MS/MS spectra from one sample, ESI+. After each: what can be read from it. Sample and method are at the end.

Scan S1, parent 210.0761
(56.966) 2
(107.086) 2
(122.068) 2
(136.076) 3
(137.096) 2
(147.081) 2
(150.064) 3
(150.090) 6
(154.050) 100 C7H8NO3+ loss of C3H4O
(164.107) 21
(168.065) 4
(178.086) 5
(192.101) 16
(196.061) 47 C9H10NO4+ loss of CH2
(210.076) 51 C10H12NO4+ precursor
Interpretation: Ion C10H12NO4+, likely [M+H]+ of C10H11NO4; structure open. Retention time: 344 s.

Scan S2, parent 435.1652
(83.050) 6 C5H7O+
(211.113) 6 C15H15O+
(213.092) 6 C14H13O2+
(241.123) 6 C16H17O2+ loss of C6H10O7
(243.101) 7
(251.108) 7 C17H15O2+ loss of C5H12O7
(269.117) 6 C17H17O3+ loss of C5H10O6
(283.097) 7 C17H15O4+ loss of C5H12O5
(283.133) 8
(297.112) 8
(311.128) 8 C19H19O4+ loss of C3H8O5
(315.123) 7
(329.139) 10 C19H21O5+ loss of C3H6O4
(343.119) 7 C19H19O6+ loss of C3H8O3
(343.156) 7
(357.134) 12 C20H21O6+ loss of C2H6O3
(371.152) 8
(375.147) 9
(389.161) 10 C21H25O7+ loss of CH2O2
(403.143) 11
(417.151) 10
(435.169) 100 C22H27O9+ precursor
Interpretation: Ion C22H27O9+, likely [M+H]+ of C22H26O9; structure open. Retention time: 346 s.

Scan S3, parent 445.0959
(69.034) 2 C4H5O+
(95.050) 2 C6H7O+
(107.086) 3 C8H11+
(135.080) 2 C9H11O+
(161.096) 2 C11H13O+
(173.096) 2 C12H13O+
(185.096) 2 C13H13O+
(189.091) 2 C12H13O2+
(213.091) 2
(279.138) 2
(297.057) 5
(301.054) 6 C10H14NaO9+ loss of C6H8O4
(353.138) 2
(381.169) 2
(385.076) 2 C14H18NaO11+ loss of C2H4O2
(385.165) 2
(399.143) 2
(399.184) 2
(413.128) 2
(427.137) 2
(427.179) 2
(445.095) 100 C16H22NaO13+ precursor
Interpretation: Ion C16H22NaO13+, likely [M+Na]+ of C16H22O13; structure open. Another ion of the same compound would help confirm this. Retention time: 350 s.

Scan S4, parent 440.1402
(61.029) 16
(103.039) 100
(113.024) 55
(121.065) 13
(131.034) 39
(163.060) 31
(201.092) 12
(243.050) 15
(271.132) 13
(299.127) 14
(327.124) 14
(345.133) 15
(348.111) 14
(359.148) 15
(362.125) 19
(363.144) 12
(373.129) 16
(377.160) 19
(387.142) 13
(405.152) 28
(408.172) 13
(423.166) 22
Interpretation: Composition C16H26NO13+; not identified further. A better scan would help confirm this. Retention time: 351 s.

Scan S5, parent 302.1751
(56.050) 8 C3H6N+
(74.061) 19 C3H8NO+
(107.049) 6 C7H7O+ loss of C11H17NO2
(135.081) 100 C9H11O+ loss of C9H13NO2
(168.102) 2
(241.122) 2
(267.140) 11 C18H19O2+ loss of H2O + NH3
(302.175) 65 C18H24NO3+ precursor
Interpretation: Tentatively 4-[2-[4-(3-amino-2-hydroxypropoxy)phenyl]propan-2-yl]phenol, CC(C)(c1ccc(O)cc1)c1ccc(OCC(O)CN)cc1 (C18H23NO3, [M+H]+). Class: Benzene and substituted derivatives. Retention time: 355 s.
Structure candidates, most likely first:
  4-[2-[4-(3-amino-2-hydroxypropoxy)phenyl]propan-2-yl]phenol, CC(C)(c1ccc(O)cc1)c1ccc(OCC(O)CN)cc1 as [M+H]+ 0.60
  4-[2-[4-(oxiran-2-ylmethoxy)phenyl]propan-2-yl]phenol, CC(C)(c1ccc(O)cc1)c1ccc(OCC2CO2)cc1 as [M+NH4]+ 0.03
  not listed 0.37

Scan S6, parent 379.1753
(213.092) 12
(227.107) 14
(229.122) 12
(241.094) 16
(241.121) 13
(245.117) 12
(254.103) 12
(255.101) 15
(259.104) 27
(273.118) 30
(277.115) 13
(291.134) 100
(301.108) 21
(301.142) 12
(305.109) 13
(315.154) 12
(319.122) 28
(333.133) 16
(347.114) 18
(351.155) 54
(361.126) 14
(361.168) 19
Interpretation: Ion C20H27O7+, likely [M+H]+ of C20H26O7; structure open. Retention time: 356 s.

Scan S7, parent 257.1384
(105.070) 12 C8H9+ loss of C5H12O5
(109.065) 14 C7H9O+ loss of C6H12O4
(119.086) 28 C9H11+ loss of C4H10O5
(123.081) 14 C8H11O+ loss of C5H10O4
(133.102) 18 C10H13+ loss of C3H8O5
(147.081) 21 C10H11O+ loss of C3H10O4
(155.070) 14 C8H11O3+ loss of C5H10O2
(161.096) 41 C11H13O+ loss of C2H8O4
(165.091) 30 C10H13O2+ loss of C3H8O3
(169.101) 16
(179.107) 100 C11H15O2+ loss of C2H6O3
(183.117) 17
(189.091) 18 C12H13O2+ loss of CH8O3
(197.096) 25
(197.117) 47 C11H17O3+ loss of C2H4O2
(197.133) 17
(207.102) 51 C12H15O3+ loss of CH6O2
(211.113) 17
(215.106) 12
(225.111) 33
(229.122) 19
(239.108) 12
Interpretation: Ion C13H21O5+, likely [M+H]+ of C13H20O5; structure open. Retention time: 360 s.

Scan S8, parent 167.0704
(79.055) 2
(84.960) 22
(93.070) 3
(95.086) 3
(97.065) 5 C6H9O+ loss of C3H2O2
(102.971) 5
(107.086) 4
(111.081) 2
(120.981) 3
(121.101) 2
(124.046) 3
(125.060) 8 C7H9O2+ loss of C2H2O
(133.052) 4
(139.075) 100 C8H11O2+ loss of CO
(143.070) 2
(149.096) 2
(167.070) 33 C9H11O3+ precursor
Interpretation: Best ion formula, uncertain: C9H11O3+. Retention time: 363 s.
Structure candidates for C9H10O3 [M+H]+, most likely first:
  3,5-Dimethoxybenzaldehyde, COc1cc(C=O)cc(OC)c1 0.14
  not listed 0.86

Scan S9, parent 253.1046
(95.050) 25 C6H7O+ loss of C5H11NaO4
(105.070) 5 C8H9+ loss of C3H9NaO5
(113.060) 18 C6H9O2+ loss of C5H9NaO3
(121.065) 10 C8H9O+ loss of C3H9NaO4
(123.081) 7 C8H11O+ loss of C3H7NaO4
(133.101) 5 C10H13+ loss of CH5NaO5
(135.081) 5 C9H11O+ loss of C2H7NaO4
(147.081) 6 C10H11O+ loss of CH7NaO4
(151.075) 5 C9H11O2+ loss of C2H7NaO3
(161.096) 6 C11H13O+ loss of H5NaO4
(163.075) 11 C10H11O2+ loss of CH7NaO3
(175.076) 6 C11H11O2+ loss of H7NaO3
(175.112) 6
(179.070) 5 C10H11O3+ loss of CH7NaO2
(189.127) 5
(193.086) 11 C11H13O3+ loss of H5NaO2
(193.123) 5
(207.137) 6
(217.123) 5
(221.117) 8
(235.133) 12
(253.104) 100 C11H18NaO5+ precursor
Interpretation: Ion C11H18NaO5+, likely [M+Na]+ of C11H18O5; structure open. Retention time: 364 s.

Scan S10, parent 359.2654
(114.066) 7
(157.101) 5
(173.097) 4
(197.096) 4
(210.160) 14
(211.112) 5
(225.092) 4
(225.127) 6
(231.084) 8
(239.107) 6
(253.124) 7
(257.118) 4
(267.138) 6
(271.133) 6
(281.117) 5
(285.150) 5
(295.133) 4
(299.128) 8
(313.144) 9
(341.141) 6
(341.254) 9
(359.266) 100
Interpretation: Best ion formula, uncertain: C17H35N4O4+. A better scan would help confirm this. Retention time: 364 s.

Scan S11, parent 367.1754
(59.050) 52 C3H7O+
(173.096) 64 C12H13O+ loss of C7H14O6
(201.091) 63 C13H13O2+ loss of C6H14O5
(215.107) 69 C14H15O2+ loss of C5H12O5
(219.102) 55 C13H15O3+ loss of C6H12O4
(229.086) 75
(229.123) 60 C15H17O2+ loss of C4H10O5
(243.102) 64
(243.138) 64
(247.096) 71
(261.110) 63
(271.133) 59 C17H19O3+ loss of C2H8O4
(275.094) 52
(275.128) 60 C16H19O4+ loss of C3H8O3
(289.107) 90 C16H17O5+ loss of C3H10O2
(289.143) 58 C17H21O4+ loss of C2H6O3
(303.160) 54 C18H23O4+ loss of CH2O2 + H2O
(307.119) 65 C16H19O6+ loss of C3H8O
(331.154) 58 C19H23O5+ loss of 2 H2O
(335.111) 76
(349.166) 74 C19H25O6+ loss of H2O
(367.176) 100 C19H27O7+ precursor
Interpretation: Ion C19H27O7+, likely [M+H]+ of C19H26O7; structure open. Retention time: 366 s.

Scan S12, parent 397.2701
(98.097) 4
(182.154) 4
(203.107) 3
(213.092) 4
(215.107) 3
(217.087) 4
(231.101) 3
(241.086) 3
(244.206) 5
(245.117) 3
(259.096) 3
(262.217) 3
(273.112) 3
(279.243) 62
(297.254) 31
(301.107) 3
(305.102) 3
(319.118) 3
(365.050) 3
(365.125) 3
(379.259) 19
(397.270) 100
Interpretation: Best ion formula, uncertain: C21H37N2O5+. Another ion of the same compound would help confirm this. Retention time: 366 s.

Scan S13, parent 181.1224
(57.034) 95 C3H5O+ loss of C8H12O
(75.045) 8 C3H7O2+ loss of C8H10
(79.055) 29 C6H7+ loss of C5H10O2
(81.070) 10 C6H9+ loss of C5H8O2
(91.055) 6 C7H7+ loss of C4H10O2
(93.070) 27 C7H9+ loss of C4H8O2
(97.065) 7 C6H9O+ loss of C5H8O
(105.070) 15 C8H9+ loss of C3H8O2
(107.086) 45 C8H11+ loss of C3H6O2
(109.065) 30 C7H9O+ loss of C4H8O
(117.070) 6 C9H9+ loss of C2H8O2
(119.086) 14 C9H11+ loss of C2H6O2
(121.065) 19 C8H9O+ loss of C3H8O
(121.101) 67 C9H13+ loss of C2H4O2
(123.081) 10 C8H11O+ loss of C3H6O
(125.096) 5 C8H13O+ loss of C3H4O
(135.081) 9 C9H11O+ loss of C2H6O
(135.117) 40 C10H15+ loss of CH2O2
(139.075) 6 C8H11O2+ loss of C3H6
(145.101) 32 C11H13+ loss of 2 H2O
(163.112) 100 C11H15O+ loss of H2O
(181.122) 37 C11H17O2+ precursor
Interpretation: [M+H]+ of C11H16O2, probably Dihydroactinidiolide, CC1(C)CCCC2(C)OC(=O)C=C12. Class: Benzofurans. Retention time: 370 s.
Structure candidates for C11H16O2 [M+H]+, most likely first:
  Dihydroactinidiolide, CC1(C)CCCC2(C)OC(=O)C=C12 0.79
  not listed 0.21

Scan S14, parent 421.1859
(83.050) 20 C5H7O+
(109.065) 23 C7H9O+
(189.091) 20 C12H13O2+
(227.107) 22 C15H15O2+ loss of C7H14O6
(241.123) 20 C16H17O2+ loss of C6H12O6
(255.101) 29 C16H15O3+ loss of C6H14O5
(269.117) 24 C17H17O3+ loss of C5H12O5
(273.113) 20 C16H17O4+ loss of C6H12O4
(283.133) 21 C18H19O3+ loss of C4H10O5
(297.112) 24
(297.149) 22 C19H21O3+ loss of C3H8O5
(315.160) 22 C19H23O4+ loss of C3H6O4
(325.143) 24
(329.141) 21
(343.119) 26 C19H19O6+ loss of C3H10O2
(343.156) 35 C20H23O5+ loss of C2H6O3
(357.172) 20
(361.125) 22
(375.142) 23
(389.119) 28
(403.180) 29
(421.191) 100 C22H29O8+ precursor
Interpretation: Ion C22H29O8+, likely [M+H]+ of C22H28O8; structure open. Retention time: 374 s.

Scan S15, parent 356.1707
(83.050) 11 C5H7O+
(162.091) 51 C10H12NO+ loss of C7H14O6
(190.086) 16 C11H12NO2+ loss of C6H14O5
(194.118) 36 C11H16NO2+ loss of C6H10O5
(203.107) 21 C13H15O2+ loss of C4H11NO5
(222.113) 82 C12H16NO3+ loss of C5H10O4
(232.097) 14
(236.128) 27 C13H18NO3+ loss of C4H8O4
(250.108) 23 C13H16NO4+ loss of C4H10O3
(254.139) 100 C13H20NO4+ loss of C4H6O3
(260.093) 11 C14H14NO4+ loss of C3H12O3
(261.112) 12 C15H17O4+ loss of C2H9NO3
(264.123) 30 C14H18NO4+ loss of C3H8O3
(279.123) 12 C15H19O5+ loss of C2H7NO2
(282.133) 11
(293.138) 21
(296.150) 98 C15H22NO5+ loss of C2H4O2
(303.158) 13
(321.133) 17
(321.170) 24
(324.145) 46 C16H22NO6+ loss of CH4O
(339.143) 19
Interpretation: Ion C17H26NO7+, likely [M+H]+ of C17H25NO7; structure open. Retention time: 374 s.

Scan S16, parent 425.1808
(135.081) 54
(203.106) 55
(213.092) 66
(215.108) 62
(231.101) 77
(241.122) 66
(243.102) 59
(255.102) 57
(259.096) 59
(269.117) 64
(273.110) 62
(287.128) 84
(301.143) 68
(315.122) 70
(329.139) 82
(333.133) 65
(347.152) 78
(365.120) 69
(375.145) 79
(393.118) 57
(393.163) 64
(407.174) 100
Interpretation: Best ion formula, uncertain: C21H29O9+. Retention time: 374 s.

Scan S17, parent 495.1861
(83.050) 10 C5H7O+
(95.050) 10 C6H7O+
(109.065) 10 C7H9O+
(111.045) 9 C6H7O2+
(123.081) 8 C8H11O+
(137.060) 8 C8H9O2+
(147.081) 10 C10H11O+
(167.071) 8 C9H11O3+
(187.076) 8 C12H11O2+
(193.086) 9 C11H13O3+
(201.091) 8 C13H13O2+
(213.091) 8 C14H13O2+
(217.086) 8 C13H13O3+
(283.133) 8
(339.123) 8
(367.116) 9
(399.144) 10
(403.139) 9 C21H23O8+ loss of C3H8O3
(417.155) 11 C22H25O8+ loss of C2H6O3
(463.163) 11 C23H27O10+ loss of CH4O
(477.203) 8
(495.186) 100 C24H31O11+ precursor
Interpretation: Best ion formula, uncertain: C24H31O11+. Retention time: 374 s.

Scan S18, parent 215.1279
(85.065) 16 C5H9O+ loss of C6H10O3
(95.050) 15 C6H7O+ loss of C5H12O3
(95.086) 22 C7H11+ loss of C4H8O4
(109.102) 49 C8H13+ loss of C3H6O4
(113.060) 19 C6H9O2+ loss of C5H10O2
(119.086) 35 C9H11+ loss of C2H8O4
(123.081) 16 C8H11O+ loss of C3H8O3
(127.076) 18 C7H11O2+ loss of C4H8O2
(131.086) 15 C10H11+ loss of CH8O4
(137.096) 100 C9H13O+ loss of C2H6O3
(145.101) 17
(155.085) 21
(155.107) 18 C9H15O2+ loss of C2H4O2
(159.081) 22
(159.117) 21
(165.091) 54 C10H13O2+ loss of CH6O2
(169.101) 26
(169.122) 24 C10H17O2+ loss of CH2O2
(173.096) 28
(187.076) 26
(187.112) 39
(197.096) 18
Interpretation: Ion C11H19O4+, likely [M+H]+ of C11H18O4; structure open. Retention time: 394 s.

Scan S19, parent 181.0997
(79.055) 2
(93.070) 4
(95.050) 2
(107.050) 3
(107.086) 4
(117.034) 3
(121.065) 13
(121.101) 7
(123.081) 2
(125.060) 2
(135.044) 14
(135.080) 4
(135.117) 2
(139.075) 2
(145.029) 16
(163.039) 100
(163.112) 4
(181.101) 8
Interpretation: Unassigned. Retention time: 396 s.

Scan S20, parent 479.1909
(69.034) 7 C4H5O+
(83.050) 9 C5H7O+
(95.050) 8 C6H7O+
(107.086) 7 C8H11+
(109.065) 7 C7H9O+
(119.086) 8 C9H11+
(135.081) 8 C9H11O+
(145.101) 7 C11H13+
(173.096) 8 C12H13O+
(213.091) 8 C14H13O2+
(241.122) 8 C16H17O2+
(295.133) 10
(323.128) 7
(341.139) 8 C20H21O5+ loss of C4H10O5
(355.155) 8 C21H23O5+ loss of C3H8O5
(387.144) 8
(401.159) 12
(419.175) 7
(443.171) 7 C24H27O8+ loss of 2 H2O
(447.168) 9 C23H27O9+ loss of CH4O
(461.184) 10
(479.191) 100 C24H31O10+ precursor
Interpretation: Best ion formula, uncertain: C24H31O10+. Retention time: 399 s.

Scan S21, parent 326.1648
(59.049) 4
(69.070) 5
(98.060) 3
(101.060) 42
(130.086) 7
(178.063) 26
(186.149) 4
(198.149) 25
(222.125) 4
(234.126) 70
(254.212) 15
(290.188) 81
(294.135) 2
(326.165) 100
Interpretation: Mass differences fit HCl to 290.188. Small ions: 130.086 C6H12NO2+, 101.060 C5H9O2+, 69.070 C5H9+. Retention time: 408 s.

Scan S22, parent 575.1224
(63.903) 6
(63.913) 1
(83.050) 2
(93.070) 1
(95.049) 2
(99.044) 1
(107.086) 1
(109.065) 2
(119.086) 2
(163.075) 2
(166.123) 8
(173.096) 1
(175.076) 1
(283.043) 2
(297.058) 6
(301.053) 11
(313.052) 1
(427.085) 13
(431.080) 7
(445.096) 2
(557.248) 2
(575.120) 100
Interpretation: Small ions: 166.123 C10H16NO+, 119.086 C9H11+, 109.065 C7H9O+, 107.086 C8H11+, 99.044 C5H7O2+, 95.049 C6H7O+, 93.070 C7H9+, 83.050 C5H7O+. Retention time: 412 s.

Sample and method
Source given for the study: environmental samples
Material: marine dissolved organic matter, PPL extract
Method: laboratory 7
Extract: PPL solid-phase extraction
Study: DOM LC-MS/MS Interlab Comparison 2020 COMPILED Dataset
